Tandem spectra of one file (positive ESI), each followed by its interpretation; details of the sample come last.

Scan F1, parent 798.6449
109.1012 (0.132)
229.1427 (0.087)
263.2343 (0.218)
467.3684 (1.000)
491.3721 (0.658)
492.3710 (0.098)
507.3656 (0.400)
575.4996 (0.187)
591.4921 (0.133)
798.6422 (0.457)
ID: By mass alone: 109.1012 C8H13+. RT = 18.9 min

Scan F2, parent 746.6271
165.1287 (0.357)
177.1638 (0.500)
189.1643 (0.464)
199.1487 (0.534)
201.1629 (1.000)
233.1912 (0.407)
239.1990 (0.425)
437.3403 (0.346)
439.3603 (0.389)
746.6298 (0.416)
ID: Ion formula C46H84NO6+; adduct and structure open. A better scan would help confirm this. RT = 19.0 min

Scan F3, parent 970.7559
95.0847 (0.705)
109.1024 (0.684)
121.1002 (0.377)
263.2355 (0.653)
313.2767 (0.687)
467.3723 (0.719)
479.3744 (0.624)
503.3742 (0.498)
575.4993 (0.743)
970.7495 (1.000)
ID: Ion formula probably C55H104NO12+. RT = 19.0 min.
Annotated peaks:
- 95.0847 C7H11+
- 263.2355 C18H31O+
- 313.2767 C22H35N+•
- 467.3723 C28H51O5+
- 479.3744 C29H51O5+
- 503.3742 C31H51O5+
- 970.7495 C55H104NO12+ (precursor)

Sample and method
Source given for the study: eudicotyledons
Instrument: Maxis II q-TOF
Preparation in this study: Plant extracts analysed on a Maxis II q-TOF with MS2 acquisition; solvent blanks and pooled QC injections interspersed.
Study design: Untargeted LC-MS/MS profiling of various Euphorbia species and plant parts (stems, trunks, pools) with QC and solvent blank runs. The design compares species, with no intervention.
Study: Various plant parts
